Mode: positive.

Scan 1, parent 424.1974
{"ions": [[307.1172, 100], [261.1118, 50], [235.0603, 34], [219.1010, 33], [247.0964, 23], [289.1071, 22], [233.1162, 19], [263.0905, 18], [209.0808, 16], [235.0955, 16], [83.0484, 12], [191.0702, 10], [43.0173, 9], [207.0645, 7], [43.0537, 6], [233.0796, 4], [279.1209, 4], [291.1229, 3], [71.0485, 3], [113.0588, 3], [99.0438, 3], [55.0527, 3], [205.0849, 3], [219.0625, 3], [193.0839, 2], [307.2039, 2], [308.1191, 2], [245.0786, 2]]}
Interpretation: Ion C21H30NO8+, likely [M+NH4]+ of C21H26O8; structure open. A better scan would help confirm this. RT 2.9 min.

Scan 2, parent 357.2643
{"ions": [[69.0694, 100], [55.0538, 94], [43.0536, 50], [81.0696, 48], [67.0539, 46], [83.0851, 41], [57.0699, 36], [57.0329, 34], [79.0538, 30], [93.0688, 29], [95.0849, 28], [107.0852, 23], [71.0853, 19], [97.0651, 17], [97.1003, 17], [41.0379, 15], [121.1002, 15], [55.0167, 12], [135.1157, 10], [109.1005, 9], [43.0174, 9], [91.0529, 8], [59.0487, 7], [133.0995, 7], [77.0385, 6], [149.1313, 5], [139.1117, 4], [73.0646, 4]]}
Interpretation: Ion formula probably C20H37O5+. RT 2.9 min.

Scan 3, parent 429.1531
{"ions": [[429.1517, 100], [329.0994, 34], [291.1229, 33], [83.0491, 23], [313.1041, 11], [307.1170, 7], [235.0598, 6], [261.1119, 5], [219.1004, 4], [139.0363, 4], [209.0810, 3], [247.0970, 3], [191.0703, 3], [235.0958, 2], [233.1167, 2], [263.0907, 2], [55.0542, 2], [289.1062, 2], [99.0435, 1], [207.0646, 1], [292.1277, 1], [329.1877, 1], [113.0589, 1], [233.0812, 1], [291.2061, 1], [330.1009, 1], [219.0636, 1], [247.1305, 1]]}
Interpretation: Ion C21H26NaO8+, likely [M+Na]+ of C21H26O8; structure open. RT 2.9 min.

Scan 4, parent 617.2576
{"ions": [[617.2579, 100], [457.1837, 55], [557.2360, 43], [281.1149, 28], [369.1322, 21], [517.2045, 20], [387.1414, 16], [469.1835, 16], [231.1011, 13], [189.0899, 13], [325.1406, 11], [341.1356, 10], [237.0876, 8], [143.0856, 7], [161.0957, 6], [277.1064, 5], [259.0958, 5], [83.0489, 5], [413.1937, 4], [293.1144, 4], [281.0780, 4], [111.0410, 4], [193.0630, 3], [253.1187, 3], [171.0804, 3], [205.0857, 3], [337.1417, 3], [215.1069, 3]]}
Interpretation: Mass differences fit C2H4O2 to 557.2360. Likely CC=C(C)C(=O)OC1C(C)=C2C(C1OC(=O)CCC)C(C)(OC(C)=O)CC(OC(=O)CCC)C1(O)C2OC(=O)C1(C)O (C30H42O12, [M+Na]+). RT 3.0 min.
Chance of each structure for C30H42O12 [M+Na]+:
  CC=C(C)C(=O)OC1C(C)=C2C(C1OC(=O)CCC)C(C)(OC(C)=O)CC(OC(=O)CCC)C1(O)C2OC(=O)C1(C)O: 0.71
  not listed: 0.29

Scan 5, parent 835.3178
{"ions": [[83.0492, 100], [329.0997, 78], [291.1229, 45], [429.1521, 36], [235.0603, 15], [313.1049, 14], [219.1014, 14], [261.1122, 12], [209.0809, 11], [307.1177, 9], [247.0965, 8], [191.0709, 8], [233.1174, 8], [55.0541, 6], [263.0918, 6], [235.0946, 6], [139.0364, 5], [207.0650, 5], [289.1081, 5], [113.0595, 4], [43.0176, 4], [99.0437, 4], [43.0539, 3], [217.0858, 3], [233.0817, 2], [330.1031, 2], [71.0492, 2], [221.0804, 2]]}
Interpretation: Ion formula probably C42H52NaO16+. Another ion of the same compound would help confirm this. RT 2.9 min.

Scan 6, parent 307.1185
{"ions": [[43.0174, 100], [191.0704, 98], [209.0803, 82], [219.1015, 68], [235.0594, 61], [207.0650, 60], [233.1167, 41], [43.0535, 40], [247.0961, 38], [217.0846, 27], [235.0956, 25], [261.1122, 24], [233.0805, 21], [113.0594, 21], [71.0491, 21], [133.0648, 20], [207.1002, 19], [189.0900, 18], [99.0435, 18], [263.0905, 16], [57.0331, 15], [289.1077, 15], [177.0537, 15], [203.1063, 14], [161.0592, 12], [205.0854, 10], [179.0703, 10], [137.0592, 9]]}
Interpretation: Mass differences fit H2O to 289.1077, CH2O2 to 261.1122, C2H4O2 to 247.0961, C2H2O3 to 233.1167. Ion C16H19O6+, likely [M+H]+ of C16H18O6; structure open. RT 2.9 min.

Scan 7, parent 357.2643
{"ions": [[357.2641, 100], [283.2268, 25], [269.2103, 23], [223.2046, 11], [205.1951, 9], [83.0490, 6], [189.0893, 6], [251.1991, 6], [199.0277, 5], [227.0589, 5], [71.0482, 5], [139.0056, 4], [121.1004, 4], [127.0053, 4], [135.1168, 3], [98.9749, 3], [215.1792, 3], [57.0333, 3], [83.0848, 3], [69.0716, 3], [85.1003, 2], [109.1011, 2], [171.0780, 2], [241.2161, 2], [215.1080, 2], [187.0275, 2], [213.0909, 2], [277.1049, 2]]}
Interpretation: Ion formula probably C20H37O5+. A better scan would help confirm this. RT 2.9 min.

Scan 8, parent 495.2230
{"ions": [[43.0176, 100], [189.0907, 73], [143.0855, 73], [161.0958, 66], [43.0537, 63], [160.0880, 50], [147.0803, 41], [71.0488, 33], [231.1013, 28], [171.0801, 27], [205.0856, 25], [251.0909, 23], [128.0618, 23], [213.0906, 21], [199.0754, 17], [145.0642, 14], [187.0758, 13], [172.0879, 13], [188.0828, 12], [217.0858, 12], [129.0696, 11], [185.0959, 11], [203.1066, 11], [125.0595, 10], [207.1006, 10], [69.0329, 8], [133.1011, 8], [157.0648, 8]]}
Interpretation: Small ions: 143.0855 C11H11+, 133.1011 C10H13+, 129.0696 C10H9+, 125.0595 C7H9O2+, 71.0488 C4H7O+, 69.0329 C4H5O+, 43.0537 C3H7+, 43.0176 C2H3O+. Tentative formulas, best first: C25H35O10+ (score 0.56, explains 97%); C26H31N4O6+ (score 0.15, explains 97%). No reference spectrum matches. RT 3.0 min.

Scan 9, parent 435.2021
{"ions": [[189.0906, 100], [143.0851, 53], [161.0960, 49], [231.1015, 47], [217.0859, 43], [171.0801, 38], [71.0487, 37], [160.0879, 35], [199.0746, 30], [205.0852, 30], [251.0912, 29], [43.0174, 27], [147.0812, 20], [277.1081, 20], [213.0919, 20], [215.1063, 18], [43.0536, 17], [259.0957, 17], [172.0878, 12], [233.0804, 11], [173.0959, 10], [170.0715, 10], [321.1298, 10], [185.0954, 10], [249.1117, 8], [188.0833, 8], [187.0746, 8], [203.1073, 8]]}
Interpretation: Reads as calcium adduct ion (CaC17H35N2O8+). RT 2.9 min.

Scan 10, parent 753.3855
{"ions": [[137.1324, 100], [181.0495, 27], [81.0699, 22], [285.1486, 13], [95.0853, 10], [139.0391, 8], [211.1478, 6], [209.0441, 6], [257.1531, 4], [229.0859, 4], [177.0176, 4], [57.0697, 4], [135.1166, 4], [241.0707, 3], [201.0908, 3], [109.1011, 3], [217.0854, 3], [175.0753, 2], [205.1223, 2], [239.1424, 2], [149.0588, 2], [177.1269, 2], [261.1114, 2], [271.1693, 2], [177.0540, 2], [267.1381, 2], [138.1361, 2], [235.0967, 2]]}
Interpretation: Small ions: 139.0391 C7H7O3+, 137.1324 C10H17+, 95.0853 C7H11+, 81.0699 C6H9+. Tentative formulas, best first: C42H57O12+ (score 0.21, explains 100%). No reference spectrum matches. RT 2.8 min.

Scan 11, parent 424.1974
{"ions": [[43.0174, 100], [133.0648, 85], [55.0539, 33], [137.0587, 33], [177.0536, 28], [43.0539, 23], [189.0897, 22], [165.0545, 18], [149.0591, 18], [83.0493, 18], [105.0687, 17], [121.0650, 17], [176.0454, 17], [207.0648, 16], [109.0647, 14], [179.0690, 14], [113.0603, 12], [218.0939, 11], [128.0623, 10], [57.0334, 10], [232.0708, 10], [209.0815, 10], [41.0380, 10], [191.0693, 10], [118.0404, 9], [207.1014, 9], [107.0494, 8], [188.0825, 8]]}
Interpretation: Ion C21H30NO8+, likely [M+NH4]+ of C21H26O8; structure open. RT 2.9 min.

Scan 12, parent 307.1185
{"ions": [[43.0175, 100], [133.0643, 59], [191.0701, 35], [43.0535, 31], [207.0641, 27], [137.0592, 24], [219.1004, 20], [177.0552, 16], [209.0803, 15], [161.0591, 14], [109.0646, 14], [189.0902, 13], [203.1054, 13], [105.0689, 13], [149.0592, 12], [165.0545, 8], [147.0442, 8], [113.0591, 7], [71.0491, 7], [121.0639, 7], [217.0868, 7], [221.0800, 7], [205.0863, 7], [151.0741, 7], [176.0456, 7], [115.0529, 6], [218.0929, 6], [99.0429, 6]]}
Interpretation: Ion C16H19O6+, likely [M+H]+ of C16H18O6; structure open. A better scan would help confirm this. RT 2.9 min.

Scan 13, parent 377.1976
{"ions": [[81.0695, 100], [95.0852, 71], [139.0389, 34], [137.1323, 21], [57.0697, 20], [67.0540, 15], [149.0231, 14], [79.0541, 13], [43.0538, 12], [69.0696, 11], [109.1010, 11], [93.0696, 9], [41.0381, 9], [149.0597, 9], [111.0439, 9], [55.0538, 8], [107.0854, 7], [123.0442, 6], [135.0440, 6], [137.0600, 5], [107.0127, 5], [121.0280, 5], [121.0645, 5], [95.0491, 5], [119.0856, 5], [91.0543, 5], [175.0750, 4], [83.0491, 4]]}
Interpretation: Ion C21H29O6+, likely [M+H]+ of C21H28O6; structure open. RT 2.8 min.

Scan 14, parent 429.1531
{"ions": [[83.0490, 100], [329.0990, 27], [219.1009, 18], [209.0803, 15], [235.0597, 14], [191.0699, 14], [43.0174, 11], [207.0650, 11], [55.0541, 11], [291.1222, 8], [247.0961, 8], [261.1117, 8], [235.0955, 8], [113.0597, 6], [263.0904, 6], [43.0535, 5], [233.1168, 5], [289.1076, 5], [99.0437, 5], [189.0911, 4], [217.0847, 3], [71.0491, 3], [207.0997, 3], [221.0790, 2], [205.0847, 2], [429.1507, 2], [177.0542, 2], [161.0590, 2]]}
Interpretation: Ion C21H26NaO8+, likely [M+Na]+ of C21H26O8; structure open. RT 2.9 min.

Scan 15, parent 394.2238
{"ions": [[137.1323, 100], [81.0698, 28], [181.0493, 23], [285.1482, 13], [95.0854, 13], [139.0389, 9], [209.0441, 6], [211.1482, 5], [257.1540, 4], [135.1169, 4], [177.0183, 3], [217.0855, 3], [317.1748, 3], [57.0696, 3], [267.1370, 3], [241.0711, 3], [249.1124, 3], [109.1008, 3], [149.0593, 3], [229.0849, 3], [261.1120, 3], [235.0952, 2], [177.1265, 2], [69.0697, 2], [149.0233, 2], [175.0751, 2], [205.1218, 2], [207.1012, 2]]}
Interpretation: Ion formula probably C21H32NO6+. RT 2.9 min.

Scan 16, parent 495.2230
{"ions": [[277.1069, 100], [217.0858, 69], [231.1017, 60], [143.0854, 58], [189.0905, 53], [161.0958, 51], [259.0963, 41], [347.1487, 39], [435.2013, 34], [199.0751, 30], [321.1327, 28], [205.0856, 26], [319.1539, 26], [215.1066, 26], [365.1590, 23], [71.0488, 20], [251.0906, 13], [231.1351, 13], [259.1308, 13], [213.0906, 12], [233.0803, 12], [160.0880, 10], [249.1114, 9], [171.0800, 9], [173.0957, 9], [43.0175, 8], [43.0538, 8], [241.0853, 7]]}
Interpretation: Mass differences fit C2H4O2 to 435.2013. Small ions: 143.0854 C11H11+, 71.0488 C4H7O+, 43.0538 C3H7+, 43.0175 C2H3O+. No confident formula. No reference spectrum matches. RT 3.0 min.

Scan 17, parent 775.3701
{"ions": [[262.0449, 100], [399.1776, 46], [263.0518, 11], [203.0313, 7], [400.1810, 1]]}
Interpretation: Ion formula probably C42H56NaO12+. RT 2.8 min.

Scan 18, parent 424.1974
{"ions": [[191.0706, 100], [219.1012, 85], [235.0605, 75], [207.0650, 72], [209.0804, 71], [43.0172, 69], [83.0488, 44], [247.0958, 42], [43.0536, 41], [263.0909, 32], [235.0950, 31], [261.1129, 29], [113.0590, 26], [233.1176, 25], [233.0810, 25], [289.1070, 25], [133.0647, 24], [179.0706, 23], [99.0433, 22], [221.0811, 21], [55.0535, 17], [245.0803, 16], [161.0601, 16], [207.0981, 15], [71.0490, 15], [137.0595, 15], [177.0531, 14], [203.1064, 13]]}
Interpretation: Ion C21H30NO8+, likely [M+NH4]+ of C21H26O8; structure open. A better scan would help confirm this. RT 2.9 min.

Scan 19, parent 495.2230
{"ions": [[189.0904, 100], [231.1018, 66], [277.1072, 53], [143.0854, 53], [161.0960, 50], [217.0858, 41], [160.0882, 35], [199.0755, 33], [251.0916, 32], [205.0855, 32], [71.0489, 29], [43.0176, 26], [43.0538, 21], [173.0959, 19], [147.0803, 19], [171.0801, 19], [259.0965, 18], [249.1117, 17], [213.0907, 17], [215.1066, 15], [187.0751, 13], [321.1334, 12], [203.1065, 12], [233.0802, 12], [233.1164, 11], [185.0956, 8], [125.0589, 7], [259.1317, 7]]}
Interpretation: Small ions: 143.0854 C11H11+, 125.0589 C7H9O2+, 71.0489 C4H7O+, 43.0538 C3H7+, 43.0176 C2H3O+. No confident formula. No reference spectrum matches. RT 3.0 min.

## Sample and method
Sample origin: Thapsia garganica
Preparation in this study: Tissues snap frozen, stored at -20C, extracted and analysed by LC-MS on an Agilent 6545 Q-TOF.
Study: Thapsia Chemical Defense
MassIVE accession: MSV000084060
